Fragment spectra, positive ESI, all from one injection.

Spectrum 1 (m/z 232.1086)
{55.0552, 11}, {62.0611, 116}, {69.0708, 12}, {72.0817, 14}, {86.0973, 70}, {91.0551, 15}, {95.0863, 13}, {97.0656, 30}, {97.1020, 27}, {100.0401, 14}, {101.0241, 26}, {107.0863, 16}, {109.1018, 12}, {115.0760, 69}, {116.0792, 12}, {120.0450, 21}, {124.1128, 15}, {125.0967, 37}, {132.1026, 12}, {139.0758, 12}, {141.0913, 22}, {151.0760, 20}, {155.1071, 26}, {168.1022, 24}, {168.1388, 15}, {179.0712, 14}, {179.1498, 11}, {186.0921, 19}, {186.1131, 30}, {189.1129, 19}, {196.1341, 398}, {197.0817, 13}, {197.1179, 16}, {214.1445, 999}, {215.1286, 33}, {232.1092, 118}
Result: Low-mass fragments fit 115.0760 C6H11O2+, 86.0973 C5H12N+, 62.0611 C2H8NO+. No formula scored well. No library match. Retention 655 s.

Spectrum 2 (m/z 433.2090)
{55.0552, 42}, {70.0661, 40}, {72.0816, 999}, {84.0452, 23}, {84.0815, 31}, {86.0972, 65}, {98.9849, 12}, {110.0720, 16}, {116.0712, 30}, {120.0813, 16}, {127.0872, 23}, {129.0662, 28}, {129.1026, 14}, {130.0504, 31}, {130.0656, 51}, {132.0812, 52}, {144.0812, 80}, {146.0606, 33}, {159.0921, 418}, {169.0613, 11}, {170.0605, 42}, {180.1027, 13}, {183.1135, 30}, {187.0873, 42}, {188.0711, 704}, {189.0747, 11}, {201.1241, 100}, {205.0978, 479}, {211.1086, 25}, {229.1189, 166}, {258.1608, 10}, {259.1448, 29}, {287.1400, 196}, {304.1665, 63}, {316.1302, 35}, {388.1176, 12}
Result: [M+H]+ of C21H28N4O6; a weak lead is CC(C)C(N)C(=O)NC(CCC(=O)O)C(=O)NC(Cc1c[nH]c2ccccc12)C(=O)O or something close to it. Retention 655 s.
Peak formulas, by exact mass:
- m/z 304.1665 C16H22N3O3+
- m/z 287.1400 C16H19N2O3+
- m/z 229.1189 C10H17N2O4+
- m/z 205.0978 C11H13N2O2+
- m/z 201.1241 C9H17N2O3+
- m/z 188.0711 C11H10NO2+
- m/z 187.0873 C11H11N2O+
- m/z 170.0605 C11H8NO+
- m/z 159.0921 C10H11N2+
- m/z 144.0812 C10H10N+
- m/z 132.0812 C9H10N+
- m/z 130.0656 C9H8N+
- m/z 86.0972 C5H12N+
- m/z 72.0816 C4H10N+
- m/z 70.0661 C4H8N+
- m/z 55.0552 C4H7+
Possible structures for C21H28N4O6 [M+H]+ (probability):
- CC(C)C(N)C(=O)NC(CCC(=O)O)C(=O)NC(Cc1c[nH]c2ccccc12)C(=O)O: 17%
- CC(C)C(NC(=O)C(N)CCC(=O)O)C(=O)NC(Cc1c[nH]c2ccccc12)C(=O)O: 7%
- other: 76%

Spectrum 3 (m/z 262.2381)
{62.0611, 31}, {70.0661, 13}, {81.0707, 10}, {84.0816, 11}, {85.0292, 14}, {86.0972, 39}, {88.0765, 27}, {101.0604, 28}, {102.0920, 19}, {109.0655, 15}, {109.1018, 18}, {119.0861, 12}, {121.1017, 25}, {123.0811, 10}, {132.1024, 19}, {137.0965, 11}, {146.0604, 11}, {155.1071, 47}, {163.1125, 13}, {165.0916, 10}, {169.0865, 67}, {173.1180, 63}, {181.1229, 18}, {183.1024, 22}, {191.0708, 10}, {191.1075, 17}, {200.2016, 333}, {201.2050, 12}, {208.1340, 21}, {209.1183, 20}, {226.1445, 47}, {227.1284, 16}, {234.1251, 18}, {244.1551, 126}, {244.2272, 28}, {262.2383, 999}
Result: Tentative composition C14H32NO3+. Retention 656 s.
Peak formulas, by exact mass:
- m/z 262.2383 C14H32NO3+ (precursor)
- m/z 200.2016 C12H26NO+
- m/z 132.1024 C6H14NO2+
- m/z 121.1017 C9H13+
- m/z 109.1018 C8H13+
- m/z 109.0655 C7H9O+
- m/z 102.0920 C5H12NO+
- m/z 101.0604 C5H9O2+
- m/z 88.0765 C4H10NO+
- m/z 86.0972 C5H12N+
- m/z 85.0292 C4H5O2+
- m/z 62.0611 C2H8NO+

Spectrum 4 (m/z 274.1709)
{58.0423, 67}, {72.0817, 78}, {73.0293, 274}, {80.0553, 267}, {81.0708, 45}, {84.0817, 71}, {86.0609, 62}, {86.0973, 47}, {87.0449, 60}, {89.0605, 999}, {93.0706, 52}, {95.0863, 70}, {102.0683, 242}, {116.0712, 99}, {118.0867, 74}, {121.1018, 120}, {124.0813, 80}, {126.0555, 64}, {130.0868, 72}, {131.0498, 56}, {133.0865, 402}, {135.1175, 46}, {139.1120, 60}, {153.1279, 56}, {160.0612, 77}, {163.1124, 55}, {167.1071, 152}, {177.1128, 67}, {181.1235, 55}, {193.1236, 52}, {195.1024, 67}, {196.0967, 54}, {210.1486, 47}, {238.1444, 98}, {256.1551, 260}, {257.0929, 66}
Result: Low-mass fragments fit 86.0609 C4H8NO+, 84.0817 C5H10N+, 73.0293 C3H5O2+, 72.0817 C4H10N+. No formula scored well. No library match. Retention 656 s.

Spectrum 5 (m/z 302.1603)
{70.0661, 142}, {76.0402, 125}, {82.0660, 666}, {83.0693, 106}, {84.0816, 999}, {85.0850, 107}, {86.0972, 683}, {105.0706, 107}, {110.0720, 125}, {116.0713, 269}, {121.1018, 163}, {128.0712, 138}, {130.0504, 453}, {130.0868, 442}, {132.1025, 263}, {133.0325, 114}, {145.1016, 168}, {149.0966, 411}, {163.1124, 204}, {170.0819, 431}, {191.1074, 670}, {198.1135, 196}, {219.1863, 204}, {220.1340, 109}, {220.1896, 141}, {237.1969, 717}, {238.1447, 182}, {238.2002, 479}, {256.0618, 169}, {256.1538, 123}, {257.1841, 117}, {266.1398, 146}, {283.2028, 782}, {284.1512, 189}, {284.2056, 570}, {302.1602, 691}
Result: Tentative composition C14H24NO6+. Retention 656 s.
Peak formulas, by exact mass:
- m/z 302.1602 C14H24NO6+ (precursor)
- m/z 284.1512 C14H22NO5+
- m/z 266.1398 C14H20NO4+
- m/z 238.1447 C13H20NO3+
- m/z 220.1340 C13H18NO2+
- m/z 198.1135 C10H16NO3+
- m/z 191.1074 C12H15O2+
- m/z 170.0819 C8H12NO3+
- m/z 163.1124 C11H15O+
- m/z 149.0966 C10H13O+
- m/z 145.1016 C11H13+
- m/z 132.1025 C6H14NO2+
- m/z 130.0868 C6H12NO2+
- m/z 130.0504 C5H8NO3+
- m/z 128.0712 C6H10NO2+
- m/z 121.1018 C9H13+
- m/z 116.0713 C5H10NO2+
- m/z 105.0706 C8H9+
- m/z 86.0972 C5H12N+
- m/z 84.0816 C5H10N+
- m/z 82.0660 C5H8N+
- m/z 76.0402 C2H6NO2+
- m/z 70.0661 C4H8N+

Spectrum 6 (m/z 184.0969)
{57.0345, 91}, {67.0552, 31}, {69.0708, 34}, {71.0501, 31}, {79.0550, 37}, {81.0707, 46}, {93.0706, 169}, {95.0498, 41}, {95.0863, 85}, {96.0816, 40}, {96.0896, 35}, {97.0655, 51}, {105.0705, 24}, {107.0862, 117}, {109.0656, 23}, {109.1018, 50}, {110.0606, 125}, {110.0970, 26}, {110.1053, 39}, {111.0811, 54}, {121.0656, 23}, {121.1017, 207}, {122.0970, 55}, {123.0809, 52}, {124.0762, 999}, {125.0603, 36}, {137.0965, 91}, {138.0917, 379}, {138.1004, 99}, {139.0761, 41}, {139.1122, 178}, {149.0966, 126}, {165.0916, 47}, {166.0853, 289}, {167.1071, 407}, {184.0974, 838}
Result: Composition C9H14NO3+; not identified further. This scan alone may not settle the call. Retention 659 s.
Peak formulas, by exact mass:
- m/z 184.0974 C9H14NO3+ (precursor)
- m/z 139.0761 C8H11O2+
- m/z 138.0917 C8H12NO+
- m/z 124.0762 C7H10NO+
- m/z 123.0809 C8H11O+
- m/z 122.0970 C8H12N+
- m/z 111.0811 C7H11O+
- m/z 110.0606 C6H8NO+
- m/z 109.1018 C8H13+
- m/z 107.0862 C8H11+
- m/z 97.0655 C6H9O+
- m/z 95.0863 C7H11+
- m/z 95.0498 C6H7O+
- m/z 93.0706 C7H9+
- m/z 81.0707 C6H9+
- m/z 57.0345 C3H5O+

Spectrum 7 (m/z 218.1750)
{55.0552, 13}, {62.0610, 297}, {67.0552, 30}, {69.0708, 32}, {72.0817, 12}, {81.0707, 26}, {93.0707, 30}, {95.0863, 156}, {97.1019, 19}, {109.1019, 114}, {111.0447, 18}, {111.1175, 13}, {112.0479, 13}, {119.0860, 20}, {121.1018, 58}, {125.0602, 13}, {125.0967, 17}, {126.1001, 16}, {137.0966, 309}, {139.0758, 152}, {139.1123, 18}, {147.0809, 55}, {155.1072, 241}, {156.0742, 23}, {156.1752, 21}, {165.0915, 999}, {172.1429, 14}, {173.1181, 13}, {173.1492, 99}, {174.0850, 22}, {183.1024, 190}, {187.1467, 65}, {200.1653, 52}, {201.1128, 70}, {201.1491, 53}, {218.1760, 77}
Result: Ion C11H24NO3+, likely [M+H]+ of C11H23NO3; structure open. Much of the strong signal is not assigned to this ion. Retention 659 s.

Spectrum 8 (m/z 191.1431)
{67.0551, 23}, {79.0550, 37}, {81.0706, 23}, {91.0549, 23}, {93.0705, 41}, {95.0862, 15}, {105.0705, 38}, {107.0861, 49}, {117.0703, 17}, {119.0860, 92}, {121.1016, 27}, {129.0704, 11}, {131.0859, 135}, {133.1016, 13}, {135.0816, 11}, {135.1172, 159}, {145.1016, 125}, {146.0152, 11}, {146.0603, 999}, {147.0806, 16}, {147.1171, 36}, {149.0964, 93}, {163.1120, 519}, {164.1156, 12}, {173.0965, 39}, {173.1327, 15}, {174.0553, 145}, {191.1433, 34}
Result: Tentative composition C13H19O+. Much of the strong signal is not assigned to this ion. Retention 661 s.

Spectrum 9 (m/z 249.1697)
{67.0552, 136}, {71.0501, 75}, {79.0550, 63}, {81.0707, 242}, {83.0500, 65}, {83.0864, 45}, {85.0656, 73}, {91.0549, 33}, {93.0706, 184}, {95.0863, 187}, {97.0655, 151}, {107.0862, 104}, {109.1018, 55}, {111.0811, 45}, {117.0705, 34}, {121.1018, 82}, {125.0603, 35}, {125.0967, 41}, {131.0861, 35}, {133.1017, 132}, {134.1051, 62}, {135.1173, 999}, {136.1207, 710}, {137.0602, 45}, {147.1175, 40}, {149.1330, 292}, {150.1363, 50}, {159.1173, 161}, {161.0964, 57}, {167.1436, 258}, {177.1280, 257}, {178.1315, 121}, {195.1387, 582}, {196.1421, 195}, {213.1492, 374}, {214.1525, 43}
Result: Ion C12H25O5+, likely [M+H]+ of C12H24O5; structure open. Retention 661 s.
Peak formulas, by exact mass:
- m/z 213.1492 C12H21O3+
- m/z 195.1387 C12H19O2+
- m/z 177.1280 C12H17O+
- m/z 167.1436 C11H19O+
- m/z 161.0964 C11H13O+
- m/z 159.1173 C12H15+
- m/z 149.1330 C11H17+
- m/z 135.1173 C10H15+
- m/z 133.1017 C10H13+
- m/z 125.0967 C8H13O+
- m/z 121.1018 C9H13+
- m/z 111.0811 C7H11O+
- m/z 109.1018 C8H13+
- m/z 107.0862 C8H11+
- m/z 97.0655 C6H9O+
- m/z 95.0863 C7H11+
- m/z 93.0706 C7H9+
- m/z 85.0656 C5H9O+
- m/z 83.0864 C6H11+
- m/z 83.0500 C5H7O+
- m/z 81.0707 C6H9+
- m/z 79.0550 C6H7+
- m/z 71.0501 C4H7O+
- m/z 67.0552 C5H7+

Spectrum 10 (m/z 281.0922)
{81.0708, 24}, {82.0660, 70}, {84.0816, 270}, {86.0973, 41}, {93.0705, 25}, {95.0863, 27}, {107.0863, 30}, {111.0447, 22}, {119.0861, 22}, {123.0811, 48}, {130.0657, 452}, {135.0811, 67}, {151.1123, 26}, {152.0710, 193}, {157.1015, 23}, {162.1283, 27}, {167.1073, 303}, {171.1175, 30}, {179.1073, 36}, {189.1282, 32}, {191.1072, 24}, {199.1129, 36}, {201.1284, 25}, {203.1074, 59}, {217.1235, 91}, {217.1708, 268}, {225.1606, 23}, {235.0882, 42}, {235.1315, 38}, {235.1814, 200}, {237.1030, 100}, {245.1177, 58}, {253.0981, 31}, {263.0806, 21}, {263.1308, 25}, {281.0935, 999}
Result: Neutral losses: CO2 to 237.1030. Low-mass fragments fit 157.1015 C12H13+, 130.0657 C9H8N+, 123.0811 C8H11O+, 107.0863 C8H11+, 95.0863 C7H11+, 93.0705 C7H9+, 86.0973 C5H12N+, 84.0816 C5H10N+, 82.0660 C5H8N+, 81.0708 C6H9+. Commonly read as 130.0657 (indole methylene), 84.0816 (lysine or pipecolate immonium), though other structures fit. No formula scored well. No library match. Retention 661 s.

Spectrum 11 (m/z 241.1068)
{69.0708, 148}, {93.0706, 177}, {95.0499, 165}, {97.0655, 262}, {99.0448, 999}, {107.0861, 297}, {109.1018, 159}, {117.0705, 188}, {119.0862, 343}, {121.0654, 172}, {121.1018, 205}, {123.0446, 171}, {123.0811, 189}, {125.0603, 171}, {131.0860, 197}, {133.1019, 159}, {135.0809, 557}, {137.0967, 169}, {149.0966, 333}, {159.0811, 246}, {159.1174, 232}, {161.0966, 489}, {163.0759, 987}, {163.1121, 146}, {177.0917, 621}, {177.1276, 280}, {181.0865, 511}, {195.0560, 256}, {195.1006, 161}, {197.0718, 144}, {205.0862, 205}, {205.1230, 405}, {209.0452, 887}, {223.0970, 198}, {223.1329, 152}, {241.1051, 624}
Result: Neutral losses: H2O to 223.0970, 2 H2O to 205.0862, C2H4O2 to 181.0865, CH2O2 + H2O to 177.0917. Low-mass fragments fit 133.1019 C10H13+, 131.0860 C10H11+, 121.1018 C9H13+, 119.0862 C9H11+, 117.0705 C9H9+, 109.1018 C8H13+, 107.0861 C8H11+, 99.0448 C5H7O2+, 97.0655 C6H9O+, 95.0499 C6H7O+, 93.0706 C7H9+, 69.0708 C5H9+. No formula scored well. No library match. Retention 661 s.

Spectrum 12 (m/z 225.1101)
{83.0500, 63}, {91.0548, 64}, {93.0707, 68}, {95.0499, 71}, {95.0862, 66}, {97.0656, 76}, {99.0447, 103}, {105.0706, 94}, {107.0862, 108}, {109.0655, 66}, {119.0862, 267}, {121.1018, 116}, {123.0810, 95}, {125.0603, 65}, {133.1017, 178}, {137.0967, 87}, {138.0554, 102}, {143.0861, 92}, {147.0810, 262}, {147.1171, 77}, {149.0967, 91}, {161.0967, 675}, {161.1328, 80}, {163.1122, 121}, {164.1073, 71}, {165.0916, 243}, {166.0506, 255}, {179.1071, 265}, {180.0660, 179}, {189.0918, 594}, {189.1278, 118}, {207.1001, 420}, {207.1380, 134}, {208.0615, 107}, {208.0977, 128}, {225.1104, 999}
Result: Ion C10H18NaO4+, likely [M+Na]+ of C10H18O4; structure open. Retention 662 s.

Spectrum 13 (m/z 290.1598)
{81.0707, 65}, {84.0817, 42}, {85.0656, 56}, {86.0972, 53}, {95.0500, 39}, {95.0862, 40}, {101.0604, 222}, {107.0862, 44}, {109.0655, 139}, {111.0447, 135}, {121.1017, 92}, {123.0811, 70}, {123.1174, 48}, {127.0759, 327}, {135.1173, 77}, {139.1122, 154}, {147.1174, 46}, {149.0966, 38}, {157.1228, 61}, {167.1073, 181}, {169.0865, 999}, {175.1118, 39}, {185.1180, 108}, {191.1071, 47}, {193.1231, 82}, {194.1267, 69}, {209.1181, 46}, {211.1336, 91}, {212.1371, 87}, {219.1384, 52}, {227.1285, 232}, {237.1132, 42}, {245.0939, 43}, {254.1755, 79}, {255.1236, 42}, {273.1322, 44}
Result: Ion C13H24NO6+, likely [M+NH4]+ of C13H20O6; structure open. Retention 662 s.
Peak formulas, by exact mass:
- m/z 255.1236 C13H19O5+
- m/z 237.1132 C13H17O4+
- m/z 227.1285 C12H19O4+
- m/z 211.1336 C12H19O3+
- m/z 209.1181 C12H17O3+
- m/z 193.1231 C12H17O2+
- m/z 191.1071 C12H15O2+
- m/z 185.1180 C10H17O3+
- m/z 169.0865 C9H13O3+
- m/z 167.1073 C10H15O2+
- m/z 157.1228 C9H17O2+
- m/z 147.1174 C11H15+
- m/z 139.1122 C9H15O+
- m/z 135.1173 C10H15+
- m/z 127.0759 C7H11O2+
- m/z 123.1174 C9H15+
- m/z 123.0811 C8H11O+
- m/z 121.1017 C9H13+
- m/z 111.0447 C6H7O2+
- m/z 109.0655 C7H9O+
- m/z 107.0862 C8H11+
- m/z 101.0604 C5H9O2+
- m/z 85.0656 C5H9O+
- m/z 81.0707 C6H9+

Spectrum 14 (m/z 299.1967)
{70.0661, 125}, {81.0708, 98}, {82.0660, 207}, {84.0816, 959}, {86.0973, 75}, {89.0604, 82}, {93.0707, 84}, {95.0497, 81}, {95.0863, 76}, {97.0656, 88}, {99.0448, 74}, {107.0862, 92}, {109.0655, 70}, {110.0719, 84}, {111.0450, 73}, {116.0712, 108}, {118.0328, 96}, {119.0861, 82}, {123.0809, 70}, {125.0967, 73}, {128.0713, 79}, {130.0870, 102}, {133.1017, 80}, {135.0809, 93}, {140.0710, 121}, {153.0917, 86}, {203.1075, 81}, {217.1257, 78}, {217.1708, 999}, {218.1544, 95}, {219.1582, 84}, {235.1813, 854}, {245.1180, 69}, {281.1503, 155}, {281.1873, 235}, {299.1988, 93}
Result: Neutral losses: H2O to 281.1873, CH2O2 + H2O to 235.1813. Candidate ion formulas, none certain: C15H27N2O4+ (85% of fragment height). If right, neutral C15H26N2O4, [M+H]+. If C15H27N2O4+: fragment formulas: 281.1873 C15H25N2O3+, 235.1813 C14H23N2O+, 218.1544 C14H20NO+, 217.1708 C14H21N2+, 203.1075 C13H15O2+, 153.0917 C9H13O2+, 140.0710 C7H10NO2+, 135.0809 C9H11O+, 133.1017 C10H13+, 130.0870 C6H12NO2+, 128.0713 C6H10NO2+, 125.0967 C8H13O+, 123.0809 C8H11O+, 119.0861 C9H11+, 116.0712 C5H10NO2+, 111.0450 C6H7O2+, 109.0655 C7H9O+, 107.0862 C8H11+, 99.0448 C5H7O2+, 97.0656 C6H9O+, 95.0863 C7H11+, 95.0497 C6H7O+, 93.0707 C7H9+, 86.0973 C5H12N+, 84.0816 C5H10N+, 82.0660 C5H8N+, 81.0708 C6H9+, 70.0661 C4H8N+. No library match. Retention 662 s.

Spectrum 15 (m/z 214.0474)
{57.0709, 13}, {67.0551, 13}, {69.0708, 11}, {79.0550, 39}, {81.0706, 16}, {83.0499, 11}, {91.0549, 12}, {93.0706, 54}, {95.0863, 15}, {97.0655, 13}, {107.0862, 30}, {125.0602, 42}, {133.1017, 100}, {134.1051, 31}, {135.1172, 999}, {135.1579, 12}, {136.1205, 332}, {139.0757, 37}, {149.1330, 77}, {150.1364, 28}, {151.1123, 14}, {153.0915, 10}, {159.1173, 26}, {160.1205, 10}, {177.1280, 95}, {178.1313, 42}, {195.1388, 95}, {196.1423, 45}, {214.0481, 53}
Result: Composition C10H9NNaO3+; not identified further. Another ion of the same compound would help confirm this. Much of the strong signal is not assigned to this ion. Retention 663 s.

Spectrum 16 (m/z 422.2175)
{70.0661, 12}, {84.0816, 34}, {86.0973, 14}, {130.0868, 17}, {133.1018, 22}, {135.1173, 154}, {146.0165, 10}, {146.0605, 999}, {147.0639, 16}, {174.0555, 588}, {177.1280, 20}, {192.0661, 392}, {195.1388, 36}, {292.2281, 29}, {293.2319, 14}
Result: Candidate ion formulas, none certain: C22H32NO7+ (94% of fragment height). If C22H32NO7+: fragment formulas: 192.0661 C10H10NO3+, 174.0555 C10H8NO2+, 135.1173 C10H15+. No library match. Retention 663 s.

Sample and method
Sample origin: Mus musculus
Instrument: Q-Exactive
Study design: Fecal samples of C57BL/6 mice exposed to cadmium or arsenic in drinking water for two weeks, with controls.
Sample metadata: medium: drinking water; method: nanoLC Q-Exactive positive DDA; time: 2 weeks exposure; strain: C57BL/6; material: feces
Project: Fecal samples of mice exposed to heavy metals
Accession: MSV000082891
